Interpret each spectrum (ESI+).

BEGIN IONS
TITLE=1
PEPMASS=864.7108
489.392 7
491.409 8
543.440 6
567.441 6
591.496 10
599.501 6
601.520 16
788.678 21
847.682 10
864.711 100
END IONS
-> Best ion formula, uncertain: C55H94NO6+. Likely class: Glycerolipids. Elutes at 564 s.
Annotated peaks: 489.392 = C31H53O4+; 491.409 = C31H55O4+; 543.440 = C35H59O4+; 567.441 = C37H59O4+; 591.496 = C37H67O5+; 599.501 = C39H67O4+; 601.520 = C39H69O4+; 788.678 = C49H90NO6+ loss of C6H4; 847.682 = C55H91O6+ loss of NH3; 864.711 = precursor

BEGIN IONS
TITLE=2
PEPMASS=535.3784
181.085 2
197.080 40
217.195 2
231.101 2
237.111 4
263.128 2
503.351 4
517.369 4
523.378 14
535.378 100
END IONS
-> Precursor loses H2O to 517.369. Tentative formulas, best first: C35H51O4+ (90% of fragment height). Assuming C35H51O4+: fragment formulas: 517.369 C35H49O3+, 503.351 C34H47O3+, 263.128 C15H19O4+, 237.111 C13H17O4+, 197.080 C10H13O4+, 181.085 C10H13O3+. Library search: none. Elutes at 566 s.

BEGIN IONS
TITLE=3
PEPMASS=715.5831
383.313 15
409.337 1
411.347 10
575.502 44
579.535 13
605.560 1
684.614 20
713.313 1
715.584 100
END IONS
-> C43H80NaO6+; most likely C43H80O6 as [M+Na]+. No structure assigned. Likely class: Glycerolipids. A better scan would help confirm this. Elutes at 553 s.
Annotated peaks: 383.313 = C21H44NaO4+; 411.347 = C25H47O4+; 715.584 = precursor

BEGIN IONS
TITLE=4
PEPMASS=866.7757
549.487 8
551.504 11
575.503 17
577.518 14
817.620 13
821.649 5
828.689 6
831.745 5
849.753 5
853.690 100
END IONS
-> Ion formula C53H104NO7+; adduct and structure open. A better scan would help confirm this. Some main peaks are unassigned, so the spectrum may be mixed. Elutes at 562 s.

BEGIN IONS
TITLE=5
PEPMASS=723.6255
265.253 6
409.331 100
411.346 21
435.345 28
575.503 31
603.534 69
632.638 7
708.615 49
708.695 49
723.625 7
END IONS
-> Best ion formula, uncertain: C43H83N2O6+. This ion alone may not settle the call. Elutes at 532 s.
Annotated peaks: 265.253 = C18H33O+; 409.331 = C25H45O4+; 411.346 = C25H47O4+; 575.503 = C37H67O4+; 723.625 = precursor

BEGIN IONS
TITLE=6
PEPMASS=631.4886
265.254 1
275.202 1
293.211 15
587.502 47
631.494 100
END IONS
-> Tentative formulas, best first: C34H67N2O8+ (78% of fragment height); C37H68NaO6+ (82% of fragment height). Top candidate: [M+H]+ of C34H66N2O8. Assuming C34H67N2O8+: fragment formulas: 587.502 C33H67N2O6+, 293.211 C18H29O3+. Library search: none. Elutes at 538 s.

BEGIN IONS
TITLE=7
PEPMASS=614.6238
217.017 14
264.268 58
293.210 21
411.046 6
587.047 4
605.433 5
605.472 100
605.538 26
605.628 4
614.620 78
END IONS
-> Best ion formula, uncertain: C42H80NO+. This ion alone may not settle the call. Some main peaks are unassigned, so the spectrum may be mixed. Elutes at 535 s.

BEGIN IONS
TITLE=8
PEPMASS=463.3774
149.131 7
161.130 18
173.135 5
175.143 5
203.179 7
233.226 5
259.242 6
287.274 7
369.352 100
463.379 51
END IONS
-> Best ion formula, uncertain: C29H51O4+. Likely class: Steroids and steroid derivatives. Elutes at 555 s.
Annotated peaks: 203.179 = C15H23+; 233.226 = C17H29+; 259.242 = C19H31+; 287.274 = C21H35+; 369.352 = C27H45+ loss of C2H6O4; 463.379 = precursor
Chance of each structure for C29H50O4 [M+H]+: CC(CCCC(C)(C)O)C1CCC2C3CCC4CC(OC(=O)CO)CCC4(C)C3CCC12C 14%; CC(=O)OC1CCC2(C)C(C1)C(O)CC1C3CCC(C(C)CCCC(C)(C)O)C3(C)CCC12 4%; none of these 82%

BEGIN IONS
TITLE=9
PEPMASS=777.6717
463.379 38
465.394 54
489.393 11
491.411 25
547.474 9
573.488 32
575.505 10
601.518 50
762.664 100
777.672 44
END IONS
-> Best ion formula, uncertain: C47H89N2O6+. This ion alone may not settle the call. Elutes at 556 s.
Annotated peaks: 463.379 = C29H51O4+; 465.394 = C29H53O4+; 489.393 = C31H53O4+; 491.411 = C31H55O4+; 547.474 = C35H63O4+; 573.488 = C37H65O4+; 575.505 = C37H67O4+; 777.672 = precursor

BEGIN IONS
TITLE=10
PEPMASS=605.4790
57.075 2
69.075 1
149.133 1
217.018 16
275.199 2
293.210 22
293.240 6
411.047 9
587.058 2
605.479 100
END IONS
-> Best ion formula, uncertain: C37H65O6+. Elutes at 535 s.

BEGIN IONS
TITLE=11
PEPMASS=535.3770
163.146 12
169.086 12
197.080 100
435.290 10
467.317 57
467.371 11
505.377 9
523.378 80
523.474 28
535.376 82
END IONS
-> No formula scored well. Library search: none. Elutes at 530 s.

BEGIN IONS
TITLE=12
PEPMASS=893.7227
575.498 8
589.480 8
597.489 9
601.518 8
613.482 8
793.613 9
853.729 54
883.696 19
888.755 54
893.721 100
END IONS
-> Ion formula C55H98NaO7+; adduct and structure open. Likely class: Glycerolipids. This ion alone may not settle the call. Elutes at 542 s.
Annotated peaks: 575.498 = C35H68NaO4+; 893.721 = precursor

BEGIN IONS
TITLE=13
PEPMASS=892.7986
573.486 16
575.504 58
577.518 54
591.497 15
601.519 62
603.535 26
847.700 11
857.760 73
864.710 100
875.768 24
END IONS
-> Best ion formula, uncertain: C55H106NO7+. A better scan would help confirm this. Elutes at 564 s.
Annotated peaks: 575.504 = C37H67O4+; 577.518 = C37H69O4+; 591.497 = C37H67O5+; 603.535 = C39H71O4+; 857.760 = C55H101O6+ loss of H2O + NH3; 875.768 = C55H103O7+ loss of NH3

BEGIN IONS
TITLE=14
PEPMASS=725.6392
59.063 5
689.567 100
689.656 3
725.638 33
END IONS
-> Best ion formula, uncertain: C43H85N2O6+. This ion alone may not settle the call. Some main peaks are unassigned, so the spectrum may be mixed. Elutes at 551 s.

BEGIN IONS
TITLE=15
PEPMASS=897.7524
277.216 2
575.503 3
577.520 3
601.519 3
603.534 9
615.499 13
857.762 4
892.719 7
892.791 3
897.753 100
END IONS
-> C55H102NaO7+; most likely C55H102O7 as [M+Na]+. No structure assigned. Elutes at 564 s.
Annotated peaks: 277.216 = C18H29O2+; 857.762 = C55H101O6+ loss of HNaO; 897.753 = precursor

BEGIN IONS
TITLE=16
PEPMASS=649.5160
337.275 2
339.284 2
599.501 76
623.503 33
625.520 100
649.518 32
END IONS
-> Reads as inorganic or metal-containing ion. Elutes at 533 s.

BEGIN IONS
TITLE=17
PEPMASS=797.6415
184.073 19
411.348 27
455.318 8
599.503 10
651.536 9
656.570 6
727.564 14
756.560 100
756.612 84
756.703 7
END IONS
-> Best ion formula, uncertain: C49H85N2O6+. This ion alone may not settle the call. Elutes at 530 s.
Annotated peaks: 184.073 = C9H12O4+•; 411.348 = C25H47O4+; 651.536 = C43H71O4+; 727.564 = C44H75N2O6+ loss of C5H10; 756.612 = C47H82NO6+ loss of C2H3N

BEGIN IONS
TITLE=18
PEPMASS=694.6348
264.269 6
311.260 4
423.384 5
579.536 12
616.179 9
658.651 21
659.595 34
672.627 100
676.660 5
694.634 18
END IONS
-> Ion formula C43H84NO5+; adduct and structure open. Some main peaks are unassigned, so the spectrum may be mixed. Elutes at 536 s.

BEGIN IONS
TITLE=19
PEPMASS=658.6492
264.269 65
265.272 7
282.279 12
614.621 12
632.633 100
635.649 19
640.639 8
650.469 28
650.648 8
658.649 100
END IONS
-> Best ion formula, uncertain: C44H84NO2+. Likely class: Sphingolipids. A better scan would help confirm this. Elutes at 536 s.
Annotated peaks: 264.269 = C18H34N+; 282.279 = C18H36NO+; 614.621 = C42H80NO+ loss of C2H4O; 632.633 = C42H82NO2+ loss of C2H2; 640.639 = C44H82NO+ loss of H2O; 658.649 = precursor

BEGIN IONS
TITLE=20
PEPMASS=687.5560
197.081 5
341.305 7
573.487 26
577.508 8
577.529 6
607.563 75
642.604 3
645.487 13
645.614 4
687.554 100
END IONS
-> Best ion formula, uncertain: C41H76NaO6+. A better scan would help confirm this. Elutes at 531 s.

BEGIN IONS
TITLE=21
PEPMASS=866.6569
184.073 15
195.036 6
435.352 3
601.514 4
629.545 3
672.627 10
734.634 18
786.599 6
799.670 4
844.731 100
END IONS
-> Best ion formula, uncertain: C48H94NNaO8P+. This ion alone may not settle the call. Some main peaks are unassigned, so the spectrum may be mixed. Elutes at 537 s.

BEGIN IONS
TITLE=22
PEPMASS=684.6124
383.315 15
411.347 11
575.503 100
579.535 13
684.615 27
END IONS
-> Best ion formula, uncertain: C41H82NO6+. Some main peaks are unassigned, so the spectrum may be mixed. Elutes at 553 s.

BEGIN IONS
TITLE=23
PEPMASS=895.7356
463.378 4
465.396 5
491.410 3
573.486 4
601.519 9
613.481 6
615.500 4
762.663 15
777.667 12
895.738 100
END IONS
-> Best ion formula, uncertain: C57H99O7+. A better scan would help confirm this. Elutes at 556 s.
Annotated peaks: 463.378 = C29H51O4+; 465.396 = C29H53O4+; 491.410 = C31H55O4+; 573.486 = C37H65O4+; 601.519 = C39H69O4+; 613.481 = C39H65O5+; 615.500 = C39H67O5+; 762.663 = C55H86O+•; 895.738 = precursor
Chance of each structure for C57H98O7 [M+H]+: CCCCCCCC=CCC=CCCCCCCCCCCCC(=O)OCC1OC(OC2CCC3(C)C(=CCC4C3CCC3(C)C(C(C)CCCC(C)C)CCC43)C2)C(O)C(O)C1O 9%; CCCCCCCCC=CCCCCCCCC(=O)OCCCCCCC(CCCCCCOC(=O)CCCCCCCC=CCCCCCCCC)OC(=O)Oc1ccc(C)cc1 5%; none of these 86%

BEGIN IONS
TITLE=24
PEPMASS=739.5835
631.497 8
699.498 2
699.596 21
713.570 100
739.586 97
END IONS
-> Best ion formula, uncertain: C45H80NaO6+. Elutes at 539 s.
Annotated peaks: 699.596 = C45H79O5+ loss of HNaO; 739.586 = precursor

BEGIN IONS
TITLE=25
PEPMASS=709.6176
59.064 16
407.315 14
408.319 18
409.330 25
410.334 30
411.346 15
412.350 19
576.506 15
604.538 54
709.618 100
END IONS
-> Best ion formula, uncertain: C43H82NO6+. The selected precursor is its M+1 isotope peak. Elutes at 534 s.

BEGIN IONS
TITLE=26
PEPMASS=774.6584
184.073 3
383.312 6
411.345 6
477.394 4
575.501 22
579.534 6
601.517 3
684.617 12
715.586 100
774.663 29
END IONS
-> C48H88NO6+; most likely C48H84O6 as [M+NH4]+. No structure assigned. Likely class: Glycerolipids. A better scan would help confirm this. Elutes at 553 s.
Annotated peaks: 411.345 = C25H47O4+; 575.501 = C37H67O4+; 579.534 = C37H71O4+; 684.617 = C41H82NO6+ loss of C7H6; 715.586 = C45H79O6+ loss of C3H9N; 774.663 = precursor

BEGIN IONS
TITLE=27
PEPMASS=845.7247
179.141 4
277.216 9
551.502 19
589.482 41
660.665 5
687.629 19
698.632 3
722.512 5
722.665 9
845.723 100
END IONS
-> Best ion formula, uncertain: C53H97O7+. Elutes at 559 s.
Annotated peaks: 277.216 = C18H29O2+; 551.502 = C35H67O4+; 589.482 = C37H65O5+; 687.629 = C45H83O4+; 845.723 = precursor

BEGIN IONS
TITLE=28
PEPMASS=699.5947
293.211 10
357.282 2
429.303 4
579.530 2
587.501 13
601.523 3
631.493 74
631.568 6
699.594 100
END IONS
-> Best ion formula, uncertain: C43H80NaO5+. This ion alone may not settle the call. Elutes at 538 s.

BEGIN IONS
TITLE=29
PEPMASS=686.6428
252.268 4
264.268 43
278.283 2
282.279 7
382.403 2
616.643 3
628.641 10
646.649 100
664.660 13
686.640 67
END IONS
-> Likely the lipid Cer 43:1;O2 (C43H85NO3, [M+Na]+). This ion alone may not settle the call. Elutes at 543 s.
Annotated peaks: 264.268 = C18H34N+; 282.279 = C18H36NO+; 628.641 = C43H82NO+ loss of H3NaO2; 686.640 = precursor

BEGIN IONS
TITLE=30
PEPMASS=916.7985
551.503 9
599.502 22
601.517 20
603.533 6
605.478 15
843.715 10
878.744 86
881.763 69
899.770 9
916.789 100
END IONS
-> Precursor loses NH3 to 899.770, H2O + NH3 to 881.763. No formula scored well. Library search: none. Elutes at 554 s.

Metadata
Source: Rattus norvegicus
Preparation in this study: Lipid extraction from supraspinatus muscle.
Time: 30 days after surgery
Material: supraspinatus muscle
Setting: right shoulder
Health: rotator cuff tear
Title: Metabolomics Workbench ST000666 - GNPS - Rat Rotator Cuff Lipidomics
Tags: Metabolomics Workbench, ST000666, MS analysis
